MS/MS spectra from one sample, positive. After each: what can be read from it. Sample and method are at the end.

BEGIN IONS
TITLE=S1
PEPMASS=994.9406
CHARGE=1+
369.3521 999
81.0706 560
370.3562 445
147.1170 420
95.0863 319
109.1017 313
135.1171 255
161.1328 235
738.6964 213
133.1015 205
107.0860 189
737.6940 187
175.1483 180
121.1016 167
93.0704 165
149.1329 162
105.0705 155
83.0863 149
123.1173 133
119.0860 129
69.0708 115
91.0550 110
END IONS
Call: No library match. Formula: undetermined. Low-mass fragments fit 133.1015 C10H13+, 123.1173 C9H15+, 121.1016 C9H13+, 119.0860 C9H11+, 109.1017 C8H13+, 107.0860 C8H11+, 105.0705 C8H9+, 95.0863 C7H11+, 93.0704 C7H9+, 91.0550 C7H7+, 83.0863 C6H11+, 81.0706 C6H9+, 69.0708 C5H9+. RT = 17.3 min

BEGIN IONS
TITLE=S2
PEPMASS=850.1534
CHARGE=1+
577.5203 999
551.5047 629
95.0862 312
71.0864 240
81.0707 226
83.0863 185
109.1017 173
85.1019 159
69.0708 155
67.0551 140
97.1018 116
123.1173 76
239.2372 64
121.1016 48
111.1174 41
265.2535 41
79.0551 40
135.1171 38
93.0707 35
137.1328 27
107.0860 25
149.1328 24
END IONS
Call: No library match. Formula: undetermined. Low-mass fragments fit 123.1173 C9H15+, 109.1017 C8H13+, 97.1018 C7H13+, 95.0862 C7H11+, 85.1019 C6H13+, 83.0863 C6H11+, 81.0707 C6H9+, 71.0864 C5H11+, 69.0708 C5H9+, 67.0551 C5H7+. RT = 16.8 min

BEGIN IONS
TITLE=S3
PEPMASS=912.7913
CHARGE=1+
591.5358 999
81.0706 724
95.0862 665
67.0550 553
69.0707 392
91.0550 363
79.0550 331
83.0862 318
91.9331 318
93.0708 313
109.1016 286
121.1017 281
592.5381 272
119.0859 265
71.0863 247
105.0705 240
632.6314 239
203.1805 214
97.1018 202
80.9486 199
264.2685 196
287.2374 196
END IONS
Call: Best ion formula, uncertain: C58H104NO6+. RT = 16.5 min

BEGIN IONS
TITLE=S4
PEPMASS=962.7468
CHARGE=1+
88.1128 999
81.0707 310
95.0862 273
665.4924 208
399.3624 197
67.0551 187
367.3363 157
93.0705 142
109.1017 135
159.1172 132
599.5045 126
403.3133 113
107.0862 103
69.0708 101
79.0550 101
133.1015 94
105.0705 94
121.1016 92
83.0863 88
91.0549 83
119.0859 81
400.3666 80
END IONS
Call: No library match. Formula: undetermined. Low-mass fragments fit 133.1015 C10H13+, 121.1016 C9H13+, 119.0859 C9H11+, 109.1017 C8H13+, 107.0862 C8H11+, 105.0705 C8H9+, 95.0862 C7H11+, 93.0705 C7H9+, 91.0549 C7H7+, 88.1128 C5H14N+, 83.0863 C6H11+, 81.0707 C6H9+, 79.0550 C6H7+, 69.0708 C5H9+, 67.0551 C5H7+. RT = 15.3 min

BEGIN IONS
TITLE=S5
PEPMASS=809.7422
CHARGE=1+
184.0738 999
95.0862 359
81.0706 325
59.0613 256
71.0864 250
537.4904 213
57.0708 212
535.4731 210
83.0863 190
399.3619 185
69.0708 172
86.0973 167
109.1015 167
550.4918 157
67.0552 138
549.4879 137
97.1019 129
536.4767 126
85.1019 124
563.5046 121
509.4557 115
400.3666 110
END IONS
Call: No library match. Formula: undetermined. Low-mass fragments fit 109.1015 C8H13+, 97.1019 C7H13+, 95.0862 C7H11+, 86.0973 C5H12N+, 85.1019 C6H13+, 83.0863 C6H11+, 81.0706 C6H9+, 71.0864 C5H11+, 69.0708 C5H9+, 67.0552 C5H7+, 59.0613 C2H7N2+, 57.0708 C4H9+. RT = 16.3 min

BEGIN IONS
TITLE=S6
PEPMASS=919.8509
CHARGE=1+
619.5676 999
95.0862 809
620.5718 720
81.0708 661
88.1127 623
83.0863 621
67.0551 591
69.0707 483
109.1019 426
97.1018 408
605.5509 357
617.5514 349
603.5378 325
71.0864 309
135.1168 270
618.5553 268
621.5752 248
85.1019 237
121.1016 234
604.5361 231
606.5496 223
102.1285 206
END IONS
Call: Best ion formula, uncertain: C57H111N2O6+. This ion alone may not settle the call. RT = 17.2 min.
Peak formulas, by exact mass: 67.0551: C5H7+; 69.0707: C5H9+; 71.0864: C5H11+; 81.0708: C6H9+; 83.0863: C6H11+; 85.1019: C6H13+; 88.1127: C5H14N+; 95.0862: C7H11+; 97.1018: C7H13+; 102.1285: C6H16N+; 109.1019: C8H13+; 121.1016: C9H13+; 135.1168: C10H15+; 604.5361: C38H70NO4+; 606.5496: C38H72NO4+

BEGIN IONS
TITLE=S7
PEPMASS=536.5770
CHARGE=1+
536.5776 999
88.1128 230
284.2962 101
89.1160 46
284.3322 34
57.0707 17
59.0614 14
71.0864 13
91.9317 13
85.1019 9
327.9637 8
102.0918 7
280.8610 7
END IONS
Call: Likely formula C36H73NO ([M+H]+, ion C36H74NO+). Class: Fatty Acyls. RT = 15.5 min.
Candidates for C36H73NO [M+H]+, with the chance of each: 0.45 N-octadecyloctadecanamide, CCCCCCCCCCCCCCCCCCNC(=O)CCCCCCCCCCCCCCCCC; 0.03 CCCCCCCCCCCCCCCCCCCCCCCCCCCCCCC(=O)NCCCCC (in silico); 0.52 something else
Peak formulas, by exact mass: 57.0707: C4H9+; 71.0864: C5H11+; 88.1128: C5H14N+; 284.2962: C18H38NO+; 284.3322: C19H42N+; 536.5776: C36H74NO+ precursor

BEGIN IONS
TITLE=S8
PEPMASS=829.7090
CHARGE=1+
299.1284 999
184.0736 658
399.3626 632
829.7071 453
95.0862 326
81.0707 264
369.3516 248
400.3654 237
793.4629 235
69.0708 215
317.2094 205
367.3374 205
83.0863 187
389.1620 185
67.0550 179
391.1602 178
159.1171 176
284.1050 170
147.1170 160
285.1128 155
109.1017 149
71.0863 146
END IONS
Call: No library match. Formula: undetermined. Low-mass fragments fit 109.1017 C8H13+, 95.0862 C7H11+, 83.0863 C6H11+, 81.0707 C6H9+, 71.0863 C5H11+, 69.0708 C5H9+, 67.0550 C5H7+. RT = 15.7 min

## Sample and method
Source: Homo sapiens
Instrument: Q-Exactive
Preparation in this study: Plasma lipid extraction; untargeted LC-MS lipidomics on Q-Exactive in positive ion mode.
Method: positive mode LC-MS, Q-Exactive
Clinical group: early-stage lung cancer
Material: plasma
Dataset: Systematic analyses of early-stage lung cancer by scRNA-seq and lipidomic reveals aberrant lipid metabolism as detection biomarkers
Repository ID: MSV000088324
